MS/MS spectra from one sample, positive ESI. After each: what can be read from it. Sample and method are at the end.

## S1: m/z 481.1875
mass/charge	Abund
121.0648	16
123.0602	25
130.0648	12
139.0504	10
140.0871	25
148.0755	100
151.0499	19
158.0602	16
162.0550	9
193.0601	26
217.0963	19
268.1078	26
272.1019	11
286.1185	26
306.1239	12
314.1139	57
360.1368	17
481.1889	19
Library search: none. No formula scored well. By mass alone: 139.0504 C6H7N2O2+, 130.0648 C9H8N+, 121.0648 C8H9O+. Retention time: 382 s.

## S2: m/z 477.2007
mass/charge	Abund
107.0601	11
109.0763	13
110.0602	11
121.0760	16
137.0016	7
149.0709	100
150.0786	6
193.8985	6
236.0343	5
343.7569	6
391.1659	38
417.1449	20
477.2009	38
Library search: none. Candidate ion formulas, none certain: C20H26FN8O5+, score 0.83. If right, neutral C20H25FN8O5, [M+H]+. Under C20H26FN8O5+: assigned ions: 149.0709 C8H9N2O+, 121.0760 C7H9N2+, 107.0601 C6H7N2+. Retention time: 391 s.

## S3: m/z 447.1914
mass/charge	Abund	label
93.0574	3
105.0700	4	C8H9+
107.0603	18	C6H7N2+
109.0759	21	C6H9N2+
110.0599	11	C6H8NO+
121.0756	13	C7H9N2+
131.0600	8	C8H7N2+
132.0680	12	C8H8N2+•
149.0709	100	C8H9N2O+
150.0787	5
213.1850	3
237.0891	3
241.1490	3
343.1420	5
361.1545	54	C22H21N2O3+ loss of C4H6O2
387.1339	28	C23H19N2O4+ loss of C3H8O
447.1887	8	C26H27N2O5+ precursor
Tentative composition C26H27N2O5+. Retention time: 388 s.

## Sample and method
Mass spectrometer: Q Exactive
Study design: A mixture of natural products from an NIH library was exposed to UV light and compared with the unexposed mixture. Acetonitrile solvent blanks were run alongside. The aim is to track photochemical transformation of the compounds.
Preparation in this study: Natural product library mixture, with and without UV exposure, analysed by LC-MS on a Q Exactive.
This injection: treatment: UV light exposure; material: natural products mixture
Project: NIH Natural products mixture exposed to UV light
Accession: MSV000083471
